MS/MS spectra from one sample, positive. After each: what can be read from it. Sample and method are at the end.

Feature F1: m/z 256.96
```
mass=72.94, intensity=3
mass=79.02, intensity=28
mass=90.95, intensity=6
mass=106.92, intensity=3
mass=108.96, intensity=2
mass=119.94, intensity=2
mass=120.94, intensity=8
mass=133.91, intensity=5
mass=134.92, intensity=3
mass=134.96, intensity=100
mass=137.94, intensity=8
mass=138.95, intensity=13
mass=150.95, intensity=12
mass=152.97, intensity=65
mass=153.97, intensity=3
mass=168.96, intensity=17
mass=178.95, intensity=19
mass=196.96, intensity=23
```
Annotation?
Reads as inorganic or metal-containing ion. Estimated probability 0.80. tR 1.4 min.

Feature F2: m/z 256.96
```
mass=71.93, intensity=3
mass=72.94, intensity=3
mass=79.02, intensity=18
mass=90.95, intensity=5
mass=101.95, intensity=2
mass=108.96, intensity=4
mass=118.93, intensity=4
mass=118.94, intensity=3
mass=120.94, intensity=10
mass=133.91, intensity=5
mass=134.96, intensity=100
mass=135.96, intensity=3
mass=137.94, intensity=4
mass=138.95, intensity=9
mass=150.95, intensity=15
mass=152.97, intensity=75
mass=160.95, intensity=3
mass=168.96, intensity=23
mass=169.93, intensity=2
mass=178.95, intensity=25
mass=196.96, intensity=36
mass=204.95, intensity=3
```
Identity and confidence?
Reads as inorganic or metal-containing ion. Estimated probability 0.80. tR 0.6 min.

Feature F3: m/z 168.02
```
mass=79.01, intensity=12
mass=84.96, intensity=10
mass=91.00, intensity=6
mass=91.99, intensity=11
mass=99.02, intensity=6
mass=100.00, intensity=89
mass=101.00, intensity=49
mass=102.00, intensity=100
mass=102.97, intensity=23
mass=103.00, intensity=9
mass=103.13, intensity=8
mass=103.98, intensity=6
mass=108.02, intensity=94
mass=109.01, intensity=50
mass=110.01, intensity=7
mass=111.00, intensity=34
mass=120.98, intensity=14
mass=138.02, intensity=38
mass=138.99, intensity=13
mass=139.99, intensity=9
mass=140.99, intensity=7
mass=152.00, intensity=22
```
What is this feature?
Reads as magnesium adduct ion (MgC5H8N2OS+). Estimated probability 0.67. tR 3.4 min.

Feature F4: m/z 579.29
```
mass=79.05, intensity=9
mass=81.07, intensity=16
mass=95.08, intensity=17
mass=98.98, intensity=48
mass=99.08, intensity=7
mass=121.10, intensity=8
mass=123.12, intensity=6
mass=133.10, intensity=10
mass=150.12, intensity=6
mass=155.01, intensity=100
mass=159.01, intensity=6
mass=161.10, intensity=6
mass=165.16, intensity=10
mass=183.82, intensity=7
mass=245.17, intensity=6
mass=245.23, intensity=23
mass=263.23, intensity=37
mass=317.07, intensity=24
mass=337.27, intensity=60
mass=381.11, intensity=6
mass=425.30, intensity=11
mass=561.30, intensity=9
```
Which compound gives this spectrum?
Ion formula probably C27H48O11P+. Class: Glycerophospholipids. Estimated probability 0.81. tR 3.7 min.

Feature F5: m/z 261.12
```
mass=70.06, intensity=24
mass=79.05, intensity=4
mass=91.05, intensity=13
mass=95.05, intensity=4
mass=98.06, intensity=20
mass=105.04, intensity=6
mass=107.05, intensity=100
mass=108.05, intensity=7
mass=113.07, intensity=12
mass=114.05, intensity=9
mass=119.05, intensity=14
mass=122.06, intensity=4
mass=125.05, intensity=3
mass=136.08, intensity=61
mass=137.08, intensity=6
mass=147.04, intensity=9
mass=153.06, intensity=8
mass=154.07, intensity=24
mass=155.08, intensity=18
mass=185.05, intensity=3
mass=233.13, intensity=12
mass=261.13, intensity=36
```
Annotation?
[M+H]+ of C14H16N2O3; probably cyclo(tyrosyl-prolyl), O=C1NC(Cc2ccc(O)cc2)C(=O)N2CCCC12 or a near isomer. Class: Carboxylic acids and derivatives. Estimated probability 0.87. tR 2.0 min.
Structure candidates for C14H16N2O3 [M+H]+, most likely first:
  0.87 cyclo(tyrosyl-prolyl), O=C1NC(Cc2ccc(O)cc2)C(=O)N2CCCC12
  0.13 something else

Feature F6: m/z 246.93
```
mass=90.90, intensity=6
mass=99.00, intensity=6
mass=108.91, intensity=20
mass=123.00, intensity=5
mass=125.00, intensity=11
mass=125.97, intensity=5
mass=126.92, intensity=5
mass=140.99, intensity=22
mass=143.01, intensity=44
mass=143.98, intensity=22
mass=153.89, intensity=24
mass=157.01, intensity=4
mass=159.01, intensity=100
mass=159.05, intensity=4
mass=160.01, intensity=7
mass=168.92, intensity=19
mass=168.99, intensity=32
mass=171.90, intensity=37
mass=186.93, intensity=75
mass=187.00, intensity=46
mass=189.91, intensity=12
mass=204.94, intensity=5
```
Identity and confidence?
Reads as inorganic or metal-containing ion. A better scan would help confirm this. Estimated probability 0.65. tR 2.3 min.

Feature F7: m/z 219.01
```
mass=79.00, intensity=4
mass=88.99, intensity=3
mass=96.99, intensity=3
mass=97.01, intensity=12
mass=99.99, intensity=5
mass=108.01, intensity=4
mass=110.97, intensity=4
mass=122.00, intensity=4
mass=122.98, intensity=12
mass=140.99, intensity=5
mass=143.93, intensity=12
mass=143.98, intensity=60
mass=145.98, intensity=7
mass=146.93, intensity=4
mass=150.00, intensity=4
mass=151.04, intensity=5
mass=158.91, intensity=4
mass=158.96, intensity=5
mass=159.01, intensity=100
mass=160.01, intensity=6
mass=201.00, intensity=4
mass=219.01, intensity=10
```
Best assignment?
Reads as inorganic or metal-containing ion. A better scan would help confirm this. Estimated probability 0.53. tR 0.8 min.

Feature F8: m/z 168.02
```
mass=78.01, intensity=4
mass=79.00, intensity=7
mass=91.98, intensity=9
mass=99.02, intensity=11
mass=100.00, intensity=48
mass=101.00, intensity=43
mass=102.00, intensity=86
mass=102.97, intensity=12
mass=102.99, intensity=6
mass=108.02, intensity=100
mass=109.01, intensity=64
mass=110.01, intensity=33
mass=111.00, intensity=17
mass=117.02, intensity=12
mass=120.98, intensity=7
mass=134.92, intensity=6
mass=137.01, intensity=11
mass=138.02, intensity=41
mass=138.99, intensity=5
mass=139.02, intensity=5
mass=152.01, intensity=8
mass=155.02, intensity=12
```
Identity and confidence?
Reads as magnesium adduct ion (MgC5H8N2OS+). Estimated probability 0.67. tR 2.4 min.

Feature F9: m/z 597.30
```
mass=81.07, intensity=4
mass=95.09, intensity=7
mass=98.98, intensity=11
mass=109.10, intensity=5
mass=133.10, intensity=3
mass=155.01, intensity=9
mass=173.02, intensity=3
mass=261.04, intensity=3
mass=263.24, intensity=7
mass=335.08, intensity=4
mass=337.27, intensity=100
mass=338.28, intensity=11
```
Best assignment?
Tentatively the lipid LPI 18:2 (C27H49O12P, [M+H]+). Estimated probability 0.66. tR 3.7 min.

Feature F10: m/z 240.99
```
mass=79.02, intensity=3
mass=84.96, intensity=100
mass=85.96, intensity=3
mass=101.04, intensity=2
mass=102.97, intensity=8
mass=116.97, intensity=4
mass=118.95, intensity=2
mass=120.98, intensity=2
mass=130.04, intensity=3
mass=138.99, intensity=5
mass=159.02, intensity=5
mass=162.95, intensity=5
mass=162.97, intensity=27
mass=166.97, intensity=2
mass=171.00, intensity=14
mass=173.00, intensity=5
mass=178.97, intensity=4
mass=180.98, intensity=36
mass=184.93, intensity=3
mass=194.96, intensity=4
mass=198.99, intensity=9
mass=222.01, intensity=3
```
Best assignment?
Reads as inorganic or metal-containing ion. Estimated probability 0.80. tR 1.7 min.

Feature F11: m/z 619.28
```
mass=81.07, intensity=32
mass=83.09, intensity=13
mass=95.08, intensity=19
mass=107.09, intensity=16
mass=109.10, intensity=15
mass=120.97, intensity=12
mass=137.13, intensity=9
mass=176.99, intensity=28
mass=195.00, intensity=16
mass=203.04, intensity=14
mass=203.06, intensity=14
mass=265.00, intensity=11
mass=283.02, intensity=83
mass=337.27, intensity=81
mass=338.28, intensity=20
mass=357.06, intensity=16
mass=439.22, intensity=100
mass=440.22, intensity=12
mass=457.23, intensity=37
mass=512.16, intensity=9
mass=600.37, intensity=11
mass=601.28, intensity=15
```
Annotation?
Tentatively the lipid LPI 18:2 (C27H49O12P, [M+Na]+). Estimated probability 0.55. tR 3.7 min.

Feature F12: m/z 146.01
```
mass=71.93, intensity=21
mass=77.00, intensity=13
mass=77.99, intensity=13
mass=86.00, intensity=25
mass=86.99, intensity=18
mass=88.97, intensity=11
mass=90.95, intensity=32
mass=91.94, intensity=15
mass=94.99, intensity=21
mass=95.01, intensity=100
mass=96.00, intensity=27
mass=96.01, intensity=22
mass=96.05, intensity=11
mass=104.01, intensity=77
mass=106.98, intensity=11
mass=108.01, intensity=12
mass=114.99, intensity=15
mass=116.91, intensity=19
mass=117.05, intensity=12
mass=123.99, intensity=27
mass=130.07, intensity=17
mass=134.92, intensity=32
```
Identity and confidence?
Reads as inorganic or metal-containing ion. A better scan would help confirm this. Estimated probability 0.61. tR 3.1 min.

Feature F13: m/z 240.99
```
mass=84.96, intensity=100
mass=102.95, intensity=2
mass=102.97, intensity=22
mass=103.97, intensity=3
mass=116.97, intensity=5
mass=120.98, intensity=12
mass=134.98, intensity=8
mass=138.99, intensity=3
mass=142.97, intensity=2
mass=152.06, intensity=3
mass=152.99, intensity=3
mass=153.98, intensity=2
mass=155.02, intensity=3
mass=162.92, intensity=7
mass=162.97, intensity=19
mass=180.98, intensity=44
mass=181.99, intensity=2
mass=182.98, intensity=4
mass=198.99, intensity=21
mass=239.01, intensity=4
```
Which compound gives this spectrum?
Reads as inorganic or metal-containing ion. Estimated probability 0.80. tR 0.6 min.

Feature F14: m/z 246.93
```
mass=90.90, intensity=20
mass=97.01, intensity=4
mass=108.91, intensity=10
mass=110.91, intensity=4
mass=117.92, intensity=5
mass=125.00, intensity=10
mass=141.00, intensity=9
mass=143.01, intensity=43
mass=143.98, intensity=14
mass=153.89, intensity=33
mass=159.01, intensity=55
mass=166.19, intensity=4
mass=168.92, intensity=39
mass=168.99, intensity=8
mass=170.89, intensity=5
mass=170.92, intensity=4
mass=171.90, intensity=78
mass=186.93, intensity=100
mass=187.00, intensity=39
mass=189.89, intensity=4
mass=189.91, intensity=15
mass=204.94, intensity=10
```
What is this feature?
Reads as inorganic or metal-containing ion. A better scan would help confirm this. Estimated probability 0.70. tR 3.5 min.

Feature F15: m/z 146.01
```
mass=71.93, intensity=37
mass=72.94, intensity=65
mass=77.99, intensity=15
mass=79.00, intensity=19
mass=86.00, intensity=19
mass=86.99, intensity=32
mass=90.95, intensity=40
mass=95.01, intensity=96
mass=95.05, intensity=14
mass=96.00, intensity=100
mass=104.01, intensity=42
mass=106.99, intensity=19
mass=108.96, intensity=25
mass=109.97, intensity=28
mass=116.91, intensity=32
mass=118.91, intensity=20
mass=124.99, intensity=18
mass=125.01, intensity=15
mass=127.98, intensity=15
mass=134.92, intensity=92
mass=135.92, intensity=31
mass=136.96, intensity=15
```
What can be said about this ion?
Reads as inorganic or metal-containing ion. A better scan would help confirm this. Estimated probability 0.56. tR 2.0 min.

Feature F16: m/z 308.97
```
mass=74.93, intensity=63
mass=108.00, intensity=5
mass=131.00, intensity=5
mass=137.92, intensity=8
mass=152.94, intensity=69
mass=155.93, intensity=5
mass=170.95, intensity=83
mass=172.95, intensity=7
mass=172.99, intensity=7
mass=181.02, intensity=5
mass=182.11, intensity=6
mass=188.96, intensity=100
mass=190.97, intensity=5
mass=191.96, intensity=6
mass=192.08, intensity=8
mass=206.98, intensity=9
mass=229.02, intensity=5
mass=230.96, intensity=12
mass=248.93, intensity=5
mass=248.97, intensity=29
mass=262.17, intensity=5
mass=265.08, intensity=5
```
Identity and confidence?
Reads as inorganic or metal-containing ion. Estimated probability 0.80. tR 3.6 min.

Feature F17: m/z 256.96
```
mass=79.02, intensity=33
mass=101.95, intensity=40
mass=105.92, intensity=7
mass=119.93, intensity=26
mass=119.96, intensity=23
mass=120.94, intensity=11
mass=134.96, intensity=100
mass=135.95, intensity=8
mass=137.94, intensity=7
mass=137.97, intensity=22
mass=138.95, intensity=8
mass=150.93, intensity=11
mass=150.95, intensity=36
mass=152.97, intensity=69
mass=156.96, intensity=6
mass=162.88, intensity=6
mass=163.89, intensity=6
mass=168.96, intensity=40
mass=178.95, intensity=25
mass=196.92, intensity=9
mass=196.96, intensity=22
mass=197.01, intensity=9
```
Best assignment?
Reads as inorganic or metal-containing ion. A better scan would help confirm this. Estimated probability 0.74. tR 2.4 min.

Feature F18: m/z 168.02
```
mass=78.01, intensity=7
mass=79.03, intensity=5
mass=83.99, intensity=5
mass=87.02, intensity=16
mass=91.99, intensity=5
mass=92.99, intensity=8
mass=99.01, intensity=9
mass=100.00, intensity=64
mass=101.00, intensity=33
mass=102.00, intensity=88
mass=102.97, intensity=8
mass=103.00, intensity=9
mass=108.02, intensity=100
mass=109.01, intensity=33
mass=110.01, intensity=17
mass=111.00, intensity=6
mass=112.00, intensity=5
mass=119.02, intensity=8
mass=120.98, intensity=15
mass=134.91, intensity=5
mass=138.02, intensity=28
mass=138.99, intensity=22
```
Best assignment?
Reads as magnesium adduct ion (MgC5H8N2OS+). Estimated probability 0.67. tR 1.0 min.

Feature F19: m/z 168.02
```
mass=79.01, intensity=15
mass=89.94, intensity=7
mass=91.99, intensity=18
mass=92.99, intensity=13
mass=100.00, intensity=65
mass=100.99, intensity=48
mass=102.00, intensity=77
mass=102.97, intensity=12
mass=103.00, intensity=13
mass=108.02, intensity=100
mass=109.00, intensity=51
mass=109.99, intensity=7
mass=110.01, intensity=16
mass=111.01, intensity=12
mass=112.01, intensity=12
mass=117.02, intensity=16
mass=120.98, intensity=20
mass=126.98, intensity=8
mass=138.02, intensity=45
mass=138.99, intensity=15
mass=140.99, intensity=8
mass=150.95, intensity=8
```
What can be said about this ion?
Reads as magnesium adduct ion (MgC5H8N2OS+). Estimated probability 0.67. tR 1.7 min.

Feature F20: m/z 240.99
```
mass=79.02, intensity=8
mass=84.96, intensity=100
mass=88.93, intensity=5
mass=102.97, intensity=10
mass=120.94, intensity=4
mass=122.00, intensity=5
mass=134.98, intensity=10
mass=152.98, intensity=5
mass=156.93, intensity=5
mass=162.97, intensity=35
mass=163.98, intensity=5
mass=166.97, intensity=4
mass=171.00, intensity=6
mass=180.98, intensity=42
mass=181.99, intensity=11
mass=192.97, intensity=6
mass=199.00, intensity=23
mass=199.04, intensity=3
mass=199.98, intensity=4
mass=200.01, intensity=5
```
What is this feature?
Reads as inorganic or metal-containing ion. Estimated probability 0.80. tR 3.6 min.

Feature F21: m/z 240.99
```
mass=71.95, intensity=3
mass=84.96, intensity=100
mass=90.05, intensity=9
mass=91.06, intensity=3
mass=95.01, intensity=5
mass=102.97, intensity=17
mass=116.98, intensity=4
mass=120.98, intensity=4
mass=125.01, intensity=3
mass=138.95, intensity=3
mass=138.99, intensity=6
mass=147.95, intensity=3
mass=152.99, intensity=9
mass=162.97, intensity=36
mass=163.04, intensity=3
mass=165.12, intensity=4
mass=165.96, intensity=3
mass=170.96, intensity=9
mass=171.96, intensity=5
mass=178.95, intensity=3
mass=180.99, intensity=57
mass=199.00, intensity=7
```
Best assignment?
Reads as inorganic or metal-containing ion. Estimated probability 0.80. tR 2.2 min.

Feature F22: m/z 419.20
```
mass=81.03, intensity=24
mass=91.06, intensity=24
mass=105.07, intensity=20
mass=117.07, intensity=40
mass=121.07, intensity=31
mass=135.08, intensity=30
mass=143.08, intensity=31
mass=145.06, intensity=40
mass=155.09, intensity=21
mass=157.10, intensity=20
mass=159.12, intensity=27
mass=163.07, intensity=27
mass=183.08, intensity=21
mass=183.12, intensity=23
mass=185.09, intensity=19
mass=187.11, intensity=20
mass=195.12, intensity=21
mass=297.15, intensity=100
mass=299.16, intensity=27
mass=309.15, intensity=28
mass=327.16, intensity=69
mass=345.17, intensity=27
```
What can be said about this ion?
Ion formula probably C23H31O7+. Estimated probability 0.53. tR 3.4 min.

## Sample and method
Instrument: Maxis II HD Bruker q-TOF
Preparation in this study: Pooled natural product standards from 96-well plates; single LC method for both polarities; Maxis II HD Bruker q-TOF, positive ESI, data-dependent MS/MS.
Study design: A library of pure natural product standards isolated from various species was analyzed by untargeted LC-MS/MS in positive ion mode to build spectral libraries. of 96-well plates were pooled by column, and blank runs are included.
Run type: standard
Study: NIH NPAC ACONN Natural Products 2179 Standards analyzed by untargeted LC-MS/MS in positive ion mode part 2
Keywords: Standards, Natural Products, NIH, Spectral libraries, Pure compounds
